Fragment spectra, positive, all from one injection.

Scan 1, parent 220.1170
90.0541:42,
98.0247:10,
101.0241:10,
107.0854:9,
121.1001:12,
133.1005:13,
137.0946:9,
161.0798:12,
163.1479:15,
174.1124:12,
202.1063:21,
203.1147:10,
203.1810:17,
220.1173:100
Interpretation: [M+H]+ of C9H17NO5; best candidate, uncertain: pantothenic acid, CC(C)(CO)C(O)C(=O)NCCC(=O)O. Elutes at 1.1 min.

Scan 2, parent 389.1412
125.0957:2 C8H13O+,
127.0377:2 C6H7O3+,
177.0537:4 C10H9O3+,
207.0674:2,
207.1380:4 C13H19O2+,
225.1478:2 C13H21O3+,
243.0858:2 C11H15O6+,
285.0938:2 C11H18NaO7+,
303.1044:44,
304.1092:5,
387.1604:2,
389.1420:100 precursor
Interpretation: Likely formula C15H26O10 ([M+Na]+, ion C15H26NaO10+). Elutes at 1.7 min.

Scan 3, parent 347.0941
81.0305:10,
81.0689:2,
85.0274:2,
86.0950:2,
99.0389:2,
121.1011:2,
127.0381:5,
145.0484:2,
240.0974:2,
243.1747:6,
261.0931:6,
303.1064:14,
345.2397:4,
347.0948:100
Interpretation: Neutral losses: C3H2O3 to 261.0931. By mass alone: 121.1011 C9H13+, 85.0274 C4H5O2+, 81.0689 C6H9+. Formula: undetermined. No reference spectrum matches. Elutes at 1.1 min.

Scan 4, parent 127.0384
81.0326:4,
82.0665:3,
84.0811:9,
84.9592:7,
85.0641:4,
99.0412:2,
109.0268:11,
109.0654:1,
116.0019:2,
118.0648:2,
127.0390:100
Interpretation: Neutral losses: H2O to 109.0268, CH2O2 to 81.0326. Formula: undetermined. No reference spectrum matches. Elutes at 1.1 min.

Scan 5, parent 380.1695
85.0279:4 C4H5O2+,
116.0693:5 C5H10NO2+,
174.0907:12 C11H12NO+,
200.1080:8,
202.0840:7,
202.1055:4 C9H16NO4+,
217.1063:5 C10H17O5+,
218.1172:36 C13H16NO2+,
219.1199:4,
220.1170:22 C9H18NO5+,
313.1444:6,
336.1386:4,
362.2542:10,
380.1698:100 precursor
Interpretation: Tentative composition C19H26NO7+. Elutes at 1.2 min.

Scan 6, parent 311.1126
91.0529:10 C7H7+,
105.0323:18 C7H5O+,
131.0483:12 C9H7O+,
149.0591:12 C9H9O2+,
175.0726:11,
177.0535:34 C10H9O3+,
191.0698:37 C11H11O3+,
203.0696:23 C12H11O3+,
205.0842:9 C12H13O3+,
207.0699:8,
215.0688:9 C13H11O3+ loss of C2H8O4,
221.0810:15 C12H13O4+ loss of C3H6O3,
257.0841:10,
311.1115:100 precursor
Interpretation: Likely formula C15H18O7 ([M+H]+, ion C15H19O7+). Elutes at 1.3 min.

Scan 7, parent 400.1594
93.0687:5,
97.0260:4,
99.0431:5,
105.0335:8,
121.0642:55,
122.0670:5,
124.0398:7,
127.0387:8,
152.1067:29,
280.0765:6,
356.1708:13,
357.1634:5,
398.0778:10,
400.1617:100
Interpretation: By mass alone: 152.1067 C9H14NO+, 127.0387 C6H7O3+, 93.0687 C7H9+. Formula: undetermined. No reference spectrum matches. Elutes at 1.1 min.

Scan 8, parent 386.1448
86.0967:8,
105.0340:6 C7H5O+,
117.0328:13 C8H5O+,
121.0640:39 C8H9O+,
138.0907:11,
145.0280:28 C9H5O2+,
163.0417:6,
175.0392:6 C10H7O3+,
177.0542:100 C10H9O3+,
178.0571:8,
252.0794:6,
303.1055:7 C13H19O8+ loss of C4H5NO,
384.1643:6,
386.1444:60 precursor
Interpretation: [M+NH4]+ of C17H20O9; best candidate, uncertain: 3-O-Feruloylquinic acid, COc1cc(C=CC(=O)OC2CC(O)(C(=O)O)CC(O)C2O)ccc1O. Elutes at 1.1 min.
Candidates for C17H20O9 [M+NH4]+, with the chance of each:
0.58 3-O-Feruloylquinic acid, COc1cc(C=CC(=O)OC2CC(O)(C(=O)O)CC(O)C2O)ccc1O
0.05 4-Feruloylquinic acid, COc1cc(C=CC(=O)OC2C(O)CC(O)(C(=O)O)CC2O)ccc1O
0.03 COc1cc(C=CC(=O)OC2CC(O)(OC=O)CC(O)C2O)ccc1O
0.34 something else

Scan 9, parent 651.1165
127.0377:5 C6H7O3+,
162.0553:11,
297.0552:5 C11H14NaO8+,
327.1595:11 C20H23O4+,
334.0497:4,
337.0514:100 C13H14NaO9+,
338.0560:21,
339.0629:5,
386.1459:4
Interpretation: Tentative composition C26H28NaO18+. Elutes at 1.1 min.

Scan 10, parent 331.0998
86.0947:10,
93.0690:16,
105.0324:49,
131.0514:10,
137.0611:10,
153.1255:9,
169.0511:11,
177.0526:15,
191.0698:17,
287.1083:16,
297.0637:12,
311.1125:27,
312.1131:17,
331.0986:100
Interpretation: Neutral losses: CO2 to 287.1083. By mass alone: 93.0690 C7H9+. Formula: undetermined. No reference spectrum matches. Elutes at 1.3 min.

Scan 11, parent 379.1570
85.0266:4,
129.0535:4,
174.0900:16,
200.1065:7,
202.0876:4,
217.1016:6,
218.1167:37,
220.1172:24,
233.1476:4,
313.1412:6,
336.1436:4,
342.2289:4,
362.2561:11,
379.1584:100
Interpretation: Formula: undetermined. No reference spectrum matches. Elutes at 1.2 min.

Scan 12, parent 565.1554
176.0684:19,
177.0550:60,
283.0611:58,
284.0636:24,
291.0338:37 C10H11O10+,
313.0703:100 C17H13O6+,
314.0744:27,
337.0695:28 C19H13O6+,
367.0786:21 C20H15O7+,
397.0883:25 C21H17O8+,
415.1036:38,
433.1126:61 C21H21O10+,
434.1167:23,
565.1562:53 precursor
Interpretation: [M+H]+ of C26H28O14; a weak lead is O=c1cc(-c2ccc(O)cc2)oc2c(C3OC(CO)C(O)C(O)C3OC3OC(CO)C(O)C3O)c(O)cc(O)c12 or something close to it. Elutes at 1.6 min.
Candidates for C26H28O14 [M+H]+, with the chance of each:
0.10 Isovitexin 2''-O-arabinoside, O=c1cc(-c2ccc(O)cc2)oc2cc(O)c(C3OC(CO)C(O)C(O)C3OC3OCC(O)C(O)C3O)c(O)c12
0.06 O=c1cc(-c2ccc(O)cc2)oc2c(C3OC(CO)C(O)C(O)C3OC3OCC(O)C(O)C3O)c(O)cc(O)c12
0.04 O=c1cc(-c2ccc(O)cc2)oc2c(C3OC(CO)C(O)C(O)C3OC3OC(CO)C(O)C3O)c(O)cc(O)c12
0.80 something else

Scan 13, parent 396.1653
121.0644:7 C8H9O+,
175.0612:8,
189.0775:5,
190.0868:15,
216.1002:4 C13H14NO2+,
234.1122:100 C13H16NO3+,
235.1154:17,
396.1651:70 precursor
Interpretation: Likely formula C19H25NO8 ([M+H]+, ion C19H26NO8+). Elutes at 1.3 min.
Candidates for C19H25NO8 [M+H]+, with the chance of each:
0.12 CC(O)Cc1cc(=O)c2cc(OC3OC(CO)C(O)C(O)C3O)ccc2n1C (in silico)
0.88 something else

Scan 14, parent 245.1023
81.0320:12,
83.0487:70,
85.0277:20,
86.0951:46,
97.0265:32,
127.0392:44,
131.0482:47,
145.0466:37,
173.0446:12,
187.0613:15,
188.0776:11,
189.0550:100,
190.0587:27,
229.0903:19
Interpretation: Neutral losses: C6H10O5 to 83.0487. By mass alone: 127.0392 C6H7O3+, 86.0951 C5H12N+, 85.0277 C4H5O2+. Often a marker: 86.0951 (leucine or isoleucine immonium); isomers are possible. Formula: undetermined. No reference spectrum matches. Elutes at 1.7 min.

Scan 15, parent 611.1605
177.0531:52 C10H9O3+,
229.0863:59,
311.0532:45 C17H11O6+,
341.0659:90 C18H13O7+,
350.1472:41,
353.0646:71 C19H13O7+,
395.0778:50,
425.0860:43,
473.1089:88 C16H25O16+,
491.1174:51 C23H23O12+,
575.1406:40 C27H27O14+ loss of 2 H2O,
593.1515:98,
594.1531:61 C27H30O15+•,
611.1620:100 precursor
Interpretation: The ion is C27H31O16+. Elutes at 1.6 min.

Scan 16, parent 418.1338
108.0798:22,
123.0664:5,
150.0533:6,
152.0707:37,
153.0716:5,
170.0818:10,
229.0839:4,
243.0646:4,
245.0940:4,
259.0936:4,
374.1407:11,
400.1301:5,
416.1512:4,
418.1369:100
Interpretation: By mass alone: 152.0707 C8H10NO2+, 108.0798 C7H10N+. Formula: undetermined. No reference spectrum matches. Elutes at 1.0 min.

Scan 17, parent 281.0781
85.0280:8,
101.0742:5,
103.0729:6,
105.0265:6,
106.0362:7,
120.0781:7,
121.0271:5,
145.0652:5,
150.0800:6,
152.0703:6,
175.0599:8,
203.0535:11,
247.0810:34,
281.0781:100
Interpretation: Tentative composition C15H14NaO4+. A better scan would help confirm this. Elutes at 1.0 min.

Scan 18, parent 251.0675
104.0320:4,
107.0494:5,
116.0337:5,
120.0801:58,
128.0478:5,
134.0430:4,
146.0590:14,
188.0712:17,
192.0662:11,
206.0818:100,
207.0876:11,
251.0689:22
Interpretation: By mass alone: 120.0801 C8H10N+, 107.0494 C7H7O+. Often a marker: 120.0801 (phenylalanine immonium); isomers are possible. Formula: undetermined. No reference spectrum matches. Elutes at 1.7 min.

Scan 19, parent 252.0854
104.0325:4,
107.0479:11 C7H7O+,
118.0636:9 C8H8N+,
120.0801:88 C8H10N+ phenylalanine immonium,
121.0823:13,
146.0584:29,
147.0655:4 C6H11O4+,
188.0698:29 C11H10NO2+ loss of CH2O2 + H2O,
193.0685:5,
206.0804:100 C11H12NO3+ loss of CH2O2,
207.0818:13
Interpretation: [M+H]+ of C12H13NO5, probably n-carboxyacetyl-d-phenylalanine, O=C(O)CC(=O)NC(Cc1ccccc1)C(=O)O. Likely class: Carboxylic acids and derivatives. Elutes at 1.7 min.
Candidates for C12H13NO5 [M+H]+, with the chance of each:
0.72 n-carboxyacetyl-d-phenylalanine, O=C(O)CC(=O)NC(Cc1ccccc1)C(=O)O
0.28 something else

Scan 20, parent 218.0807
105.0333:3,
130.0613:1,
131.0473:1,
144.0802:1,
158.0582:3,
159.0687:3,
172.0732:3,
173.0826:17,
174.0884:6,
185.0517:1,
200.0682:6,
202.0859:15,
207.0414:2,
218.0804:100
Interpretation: The ion is C12H12NO3+. A better scan would help confirm this. Elutes at 1.4 min.

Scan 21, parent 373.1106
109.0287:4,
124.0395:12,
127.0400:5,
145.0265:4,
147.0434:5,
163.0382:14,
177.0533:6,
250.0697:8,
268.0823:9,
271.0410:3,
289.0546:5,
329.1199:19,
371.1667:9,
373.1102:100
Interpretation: Tentative composition C14H22NaO10+. A better scan would help confirm this. Elutes at 1.3 min.

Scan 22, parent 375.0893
81.0309:2 C3H6NaO+,
127.0376:3 C6H7O3+,
147.0434:3 C9H7O2+,
227.0577:3,
245.0614:7 C8H14NaO7+,
289.0518:52 C9H14NaO9+ loss of C4H6O2,
290.0546:4,
329.1213:7,
373.1105:29,
373.1787:4,
375.0901:100 precursor
Interpretation: Likely formula C13H20O11 ([M+Na]+, ion C13H20NaO11+). Elutes at 1.2 min.
Candidates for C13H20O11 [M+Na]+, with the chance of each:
0.15 CC(C)(OC1OC(COC(=O)CC(=O)O)C(O)C(O)C1O)C(=O)O (in silico)
0.85 something else

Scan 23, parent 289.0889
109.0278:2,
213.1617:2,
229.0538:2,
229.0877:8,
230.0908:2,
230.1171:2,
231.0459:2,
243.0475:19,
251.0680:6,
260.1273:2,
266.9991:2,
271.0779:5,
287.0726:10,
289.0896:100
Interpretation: Tentative composition C10H18NaO8+. Elutes at 1.2 min.

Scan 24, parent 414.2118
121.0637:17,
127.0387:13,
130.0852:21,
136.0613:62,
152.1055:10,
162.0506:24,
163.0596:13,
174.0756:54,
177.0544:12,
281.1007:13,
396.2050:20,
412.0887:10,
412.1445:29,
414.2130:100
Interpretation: By mass alone: 127.0387 C6H7O3+. Formula: undetermined. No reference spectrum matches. Elutes at 1.4 min.

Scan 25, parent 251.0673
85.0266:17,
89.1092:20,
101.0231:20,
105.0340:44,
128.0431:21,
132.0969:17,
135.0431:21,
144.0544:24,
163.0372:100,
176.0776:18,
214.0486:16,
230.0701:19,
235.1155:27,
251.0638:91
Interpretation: By mass alone: 144.0544 C8H6N3+, 101.0231 C4H5O3+. Formula: undetermined. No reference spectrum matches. Elutes at 1.2 min.

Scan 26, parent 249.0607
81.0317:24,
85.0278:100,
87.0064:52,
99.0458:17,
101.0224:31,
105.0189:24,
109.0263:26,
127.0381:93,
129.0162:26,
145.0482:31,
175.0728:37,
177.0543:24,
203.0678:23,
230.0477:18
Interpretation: By mass alone: 101.0224 C4H5O3+, 87.0064 C3H3O3+, 85.0278 C4H5O2+. Formula: undetermined. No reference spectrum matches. Elutes at 1.2 min.

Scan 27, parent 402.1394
97.0289:7 C5H5O2+,
121.0638:43 C8H9O+,
136.0384:71 C7H6NO2+,
152.1083:10,
154.0487:66 C7H8NO3+,
177.0549:17 C10H9O3+,
238.1439:6 C13H20NO3+,
239.1260:16 C13H19O4+,
239.1494:17 C13H21NO3+•,
268.0836:12,
280.0810:96 C13H14NO6+,
298.0920:62 C13H16NO7+,
400.1962:100,
402.1406:52 precursor
Interpretation: Likely formula C17H23NO10 ([M+H]+, ion C17H24NO10+). A better scan would help confirm this. Elutes at 1.3 min.
Candidates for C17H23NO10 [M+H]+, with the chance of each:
0.12 CC(C)(OC1OC(COC(=O)c2cc(N)ccc2O)C(O)C(O)C1O)C(=O)O (in silico)
0.88 something else

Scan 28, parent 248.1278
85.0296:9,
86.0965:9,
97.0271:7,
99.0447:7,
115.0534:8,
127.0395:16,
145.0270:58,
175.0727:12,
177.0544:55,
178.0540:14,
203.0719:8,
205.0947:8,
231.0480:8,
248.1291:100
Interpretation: Candidate ion formulas, none certain: C14H18NO3+, score 0.72. If right, neutral C14H17NO3, [M+H]+. Under C14H18NO3+: main product ions: 177.0544 C10H9O3+, 145.0270 C9H5O2+, 115.0534 C9H7+, 97.0271 C5H5O2+, 86.0965 C5H12N+. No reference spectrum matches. Elutes at 1.5 min.

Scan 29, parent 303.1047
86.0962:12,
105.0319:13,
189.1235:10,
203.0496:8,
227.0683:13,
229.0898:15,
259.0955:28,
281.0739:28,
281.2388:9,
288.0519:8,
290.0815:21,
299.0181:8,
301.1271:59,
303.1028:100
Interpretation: By mass alone: 86.0962 C5H12N+. Often a marker: 86.0962 (leucine or isoleucine immonium); isomers are possible. Formula: undetermined. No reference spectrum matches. Elutes at 1.0 min.

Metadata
Sample origin: Citrus sinensis
MS platform: maXis 4G
Preparation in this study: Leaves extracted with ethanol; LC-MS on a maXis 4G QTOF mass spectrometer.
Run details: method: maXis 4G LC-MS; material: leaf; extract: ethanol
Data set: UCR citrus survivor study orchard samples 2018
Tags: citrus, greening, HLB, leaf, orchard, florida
